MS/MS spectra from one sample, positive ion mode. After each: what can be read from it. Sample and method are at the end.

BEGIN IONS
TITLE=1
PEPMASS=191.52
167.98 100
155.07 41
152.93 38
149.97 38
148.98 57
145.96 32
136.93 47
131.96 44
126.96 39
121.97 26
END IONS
Reads as inorganic or metal-containing ion. Estimated probability 0.65. Eluted at 1.7 min.

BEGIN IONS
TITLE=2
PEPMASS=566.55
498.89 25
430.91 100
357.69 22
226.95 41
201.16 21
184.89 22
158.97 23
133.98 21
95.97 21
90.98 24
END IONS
Reads as inorganic or metal-containing ion. Estimated probability 0.65. Eluted at 9.0 min.

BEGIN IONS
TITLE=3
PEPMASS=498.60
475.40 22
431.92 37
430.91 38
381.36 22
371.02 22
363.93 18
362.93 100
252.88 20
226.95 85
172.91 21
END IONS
Reads as inorganic or metal-containing ion. Estimated probability 0.65. Eluted at 8.9 min.

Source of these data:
Organism or sample type: Homo sapiens
Acquired on: maXis
Extract: ethanol-water (1:1)
Material: skin swab
Clinical group: healthy
Method: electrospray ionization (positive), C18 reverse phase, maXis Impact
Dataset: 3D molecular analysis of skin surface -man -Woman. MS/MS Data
